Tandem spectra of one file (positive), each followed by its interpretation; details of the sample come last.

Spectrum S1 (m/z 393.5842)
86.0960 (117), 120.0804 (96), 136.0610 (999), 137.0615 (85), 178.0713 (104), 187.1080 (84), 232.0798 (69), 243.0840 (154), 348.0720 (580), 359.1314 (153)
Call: Fragments with one fitting formula: 120.0804 C8H10N+, 86.0960 C5H12N+. Eluted at 215 s.

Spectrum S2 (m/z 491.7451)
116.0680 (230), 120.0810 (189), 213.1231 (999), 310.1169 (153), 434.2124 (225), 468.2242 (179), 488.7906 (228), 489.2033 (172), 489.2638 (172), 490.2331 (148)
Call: Fragments with one fitting formula: 120.0810 C8H10N+. Eluted at 215 s.

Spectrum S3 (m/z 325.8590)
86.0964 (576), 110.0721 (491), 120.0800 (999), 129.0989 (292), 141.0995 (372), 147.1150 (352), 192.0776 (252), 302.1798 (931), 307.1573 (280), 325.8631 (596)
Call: Fragments with one fitting formula: 120.0800 C8H10N+, 86.0964 C5H12N+. Eluted at 215 s.

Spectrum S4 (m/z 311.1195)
86.0967 (88, C5H12N+), 102.0333 (81, C7H4N+), 120.0793 (105, C8H10N+), 136.0760 (114, C8H10NO+), 153.0580 (68), 180.0262 (81, C6H7NNaO4+), 249.0792 (96), 289.8087 (68), 309.1768 (114), 311.1188 (999, precursor)
Call: Ion C12H20N2NaO6+, likely [M+Na]+ of C12H20N2O6; structure open. Another ion of the same compound would help confirm this. Eluted at 223 s.

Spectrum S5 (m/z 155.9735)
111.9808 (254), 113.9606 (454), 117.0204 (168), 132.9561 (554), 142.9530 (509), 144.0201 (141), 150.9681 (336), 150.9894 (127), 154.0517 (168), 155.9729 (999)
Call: Likely inorganic or metal-containing ion. Eluted at 234 s.

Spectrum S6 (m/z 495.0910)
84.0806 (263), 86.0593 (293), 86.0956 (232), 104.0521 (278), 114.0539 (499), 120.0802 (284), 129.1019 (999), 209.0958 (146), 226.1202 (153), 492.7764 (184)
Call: Fragments with one fitting formula: 120.0802 C8H10N+, 86.0956 C5H12N+, 86.0593 C4H8NO+, 84.0806 C5H10N+. Eluted at 244 s.

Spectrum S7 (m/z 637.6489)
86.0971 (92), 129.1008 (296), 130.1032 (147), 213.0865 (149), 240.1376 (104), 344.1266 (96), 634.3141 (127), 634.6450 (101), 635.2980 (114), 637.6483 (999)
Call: Fragments with one fitting formula: 86.0971 C5H12N+. Eluted at 250 s.

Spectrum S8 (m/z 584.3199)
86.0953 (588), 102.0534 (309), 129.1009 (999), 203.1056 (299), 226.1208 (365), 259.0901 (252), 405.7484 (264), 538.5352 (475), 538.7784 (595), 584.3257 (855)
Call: Fragments with one fitting formula: 102.0534 C4H8NO2+, 86.0953 C5H12N+. Eluted at 251 s.

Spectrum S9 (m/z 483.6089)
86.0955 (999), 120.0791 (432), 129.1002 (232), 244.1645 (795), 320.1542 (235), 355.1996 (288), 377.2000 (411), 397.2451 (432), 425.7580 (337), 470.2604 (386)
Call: Fragments with one fitting formula: 86.0955 C5H12N+. Eluted at 260 s.

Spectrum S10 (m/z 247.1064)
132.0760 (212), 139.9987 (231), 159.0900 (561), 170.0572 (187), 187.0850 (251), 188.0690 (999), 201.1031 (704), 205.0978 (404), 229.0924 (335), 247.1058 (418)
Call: [M+H]+ of C13H14N2O3; best candidate, uncertain: N-Acetyltryptophan, CC(=O)NC(Cc1c[nH]c2ccccc12)C(=O)O. Eluted at 261 s.

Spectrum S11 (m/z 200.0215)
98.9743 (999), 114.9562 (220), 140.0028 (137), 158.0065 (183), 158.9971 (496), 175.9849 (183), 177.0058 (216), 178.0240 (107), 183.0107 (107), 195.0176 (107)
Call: Probably not a sample metabolite as such: calcium adduct ion, CaC6H10NO4+. This scan alone may not settle the call. Eluted at 268 s.

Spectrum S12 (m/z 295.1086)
85.0091 (136, C4H5S+), 86.0939 (128), 98.9803 (160), 102.0364 (180, C4H8NS+), 121.0812 (121), 149.1338 (91), 166.0863 (289, C9H12NO2+), 175.0255 (89), 192.1022 (252, C11H14NO2+), 295.1100 (999, precursor)
Call: Ion C14H19N2O3S+, likely [M+H]+ of C14H18N2O3S; structure open. This scan alone may not settle the call. Eluted at 269 s.
Chance of each structure for C14H18N2O3S [M+H]+: CC1NC(C(=O)NC(Cc2ccccc2)C(=O)O)CS1, p=0.11 | something else, p=0.89

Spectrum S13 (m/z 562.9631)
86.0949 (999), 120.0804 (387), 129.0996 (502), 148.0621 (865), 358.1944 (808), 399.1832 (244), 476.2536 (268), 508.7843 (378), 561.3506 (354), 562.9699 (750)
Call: Fragments with one fitting formula: 120.0804 C8H10N+, 86.0949 C5H12N+. Eluted at 276 s.

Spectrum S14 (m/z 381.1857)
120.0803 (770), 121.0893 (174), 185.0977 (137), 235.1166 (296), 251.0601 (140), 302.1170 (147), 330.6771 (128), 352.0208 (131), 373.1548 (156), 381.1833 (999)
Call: Fragments with one fitting formula: 120.0803 C8H10N+. Eluted at 281 s.

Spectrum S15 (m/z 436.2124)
86.0962 (256, C5H12N+), 127.1113 (240, C8H15O+), 130.0474 (191), 159.0827 (999, C8H15OS+), 162.0203 (194, C5H8NO3S+), 179.0488 (242), 305.1548 (471), 359.1607 (207, C16H27N2O5S+ (loss of C2H7NO2)), 434.1982 (636), 436.2091 (250, precursor)
Call: Ion formula probably C18H34N3O7S+. This scan alone may not settle the call. Eluted at 281 s.
Chance of each structure for C18H33N3O7S [M+H]+: CCC(O)CCCCCSCC(NC(=O)CCC(N)C(=O)O)C(=O)NCC(=O)O (in silico), p=0.05 | NC(CCC(=O)NC(CSCCCCCCCCO)C(=O)NCC(=O)O)C(=O)O (in silico), p=0.04 | Glutamyl-S-(C8H17O)-cysteinylglycine, CCCCCCCC(O)SCC(NC(=O)CCC(N)C(=O)O)C(=O)NCC(=O)O, p=0.03 | something else, p=0.88

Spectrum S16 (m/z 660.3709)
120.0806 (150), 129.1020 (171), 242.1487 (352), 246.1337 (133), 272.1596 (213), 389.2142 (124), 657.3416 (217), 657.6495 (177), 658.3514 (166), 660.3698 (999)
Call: Fragments with one fitting formula: 120.0806 C8H10N+. Eluted at 282 s.

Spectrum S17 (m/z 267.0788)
125.0165 (84, C5H5N2S+), 136.0734 (73, C8H10NO+), 176.0479 (87), 180.0469 (165, C9H10NOS+ (loss of C3H5NO2)), 181.0416 (97, C8H9N2OS+ (loss of C4H6O2)), 187.0882 (146), 203.0781 (87), 215.0808 (122, C12H11N2O2+ (loss of H4OS)), 236.0729 (103), 267.0780 (999, precursor)
Call: Ion formula probably C12H15N2O3S+. This scan alone may not settle the call. Eluted at 291 s.

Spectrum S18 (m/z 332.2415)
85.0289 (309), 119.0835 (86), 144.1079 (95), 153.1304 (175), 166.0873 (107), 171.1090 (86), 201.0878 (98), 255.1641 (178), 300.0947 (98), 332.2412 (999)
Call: Fragments with one fitting formula: 85.0289 C4H5O2+. Eluted at 291 s.

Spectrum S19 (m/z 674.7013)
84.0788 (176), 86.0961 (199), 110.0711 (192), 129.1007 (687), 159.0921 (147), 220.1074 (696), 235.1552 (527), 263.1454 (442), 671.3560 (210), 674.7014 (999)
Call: Fragments with one fitting formula: 86.0961 C5H12N+, 84.0788 C5H10N+. Eluted at 304 s.

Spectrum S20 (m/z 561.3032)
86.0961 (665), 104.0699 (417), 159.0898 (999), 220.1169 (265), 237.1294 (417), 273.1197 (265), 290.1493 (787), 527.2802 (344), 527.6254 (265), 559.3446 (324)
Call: Fragments with one fitting formula: 104.0699 C4H10NO2+, 86.0961 C5H12N+. Eluted at 304 s.

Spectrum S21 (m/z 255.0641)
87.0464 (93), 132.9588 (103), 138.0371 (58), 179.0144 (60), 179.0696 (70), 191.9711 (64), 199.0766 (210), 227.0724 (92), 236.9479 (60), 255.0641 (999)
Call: No annotation. Eluted at 306 s.

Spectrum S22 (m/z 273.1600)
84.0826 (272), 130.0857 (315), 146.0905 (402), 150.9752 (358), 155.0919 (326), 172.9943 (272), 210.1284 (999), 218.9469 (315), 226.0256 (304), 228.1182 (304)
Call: No confident match or formula. Eluted at 309 s.

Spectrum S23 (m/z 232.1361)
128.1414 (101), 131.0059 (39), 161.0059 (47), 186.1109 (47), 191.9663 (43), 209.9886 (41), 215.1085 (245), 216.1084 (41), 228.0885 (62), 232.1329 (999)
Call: Ranked ion formulas (unconfirmed): C11H22NO2S+ (28% of fragment height). Precursor loses NH3 to 215.1085. Fragments with one fitting formula: 128.1414 C8H18N+. Eluted at 331 s.

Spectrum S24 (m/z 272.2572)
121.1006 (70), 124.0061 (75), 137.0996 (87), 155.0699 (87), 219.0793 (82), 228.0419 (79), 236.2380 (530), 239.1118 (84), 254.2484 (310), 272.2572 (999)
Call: Composition C16H34NO2+; not identified further. Eluted at 338 s.

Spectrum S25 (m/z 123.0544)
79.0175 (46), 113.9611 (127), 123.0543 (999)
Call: Ion formula probably C6H7N2O+. This scan alone may not settle the call. Eluted at 344 s.

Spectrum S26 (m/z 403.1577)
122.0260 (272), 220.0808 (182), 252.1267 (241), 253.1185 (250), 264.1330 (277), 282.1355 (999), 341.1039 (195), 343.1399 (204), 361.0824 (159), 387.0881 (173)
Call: No confident match or formula. Eluted at 349 s.

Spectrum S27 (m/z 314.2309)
85.0268 (324, C4H5O2+), 86.0344 (32), 123.1108 (28), 148.0588 (28, C5H10NO4+), 158.0315 (36), 255.0630 (39), 255.1624 (61), 261.1093 (30), 273.0037 (30), 314.2325 (999, precursor)
Call: Ion formula probably C17H32NO4+. Class: Fatty Acyls. Eluted at 367 s.

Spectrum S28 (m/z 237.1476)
116.9942 (98), 135.0785 (525, C9H11O+), 142.9634 (124), 156.0034 (164), 167.9978 (146), 171.9433 (109), 181.0858 (999, C10H13O3+ (loss of C4H8)), 183.0945 (109), 209.1637 (128), 237.1460 (419, precursor)
Call: Ion formula probably C14H21O3+. Eluted at 384 s.

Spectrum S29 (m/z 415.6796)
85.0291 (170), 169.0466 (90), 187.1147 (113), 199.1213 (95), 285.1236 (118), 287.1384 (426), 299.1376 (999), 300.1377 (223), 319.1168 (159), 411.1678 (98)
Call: Fragments with one fitting formula: 85.0291 C4H5O2+. Eluted at 386 s.

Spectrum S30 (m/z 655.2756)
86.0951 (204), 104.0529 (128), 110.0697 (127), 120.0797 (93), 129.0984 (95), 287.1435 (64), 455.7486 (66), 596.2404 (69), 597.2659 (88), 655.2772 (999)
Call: Fragments with one fitting formula: 86.0951 C5H12N+. Eluted at 403 s.

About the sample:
Source: Mus musculus
MS platform: maXis
Sample metadata: health: autism spectrum disorder model
Dataset: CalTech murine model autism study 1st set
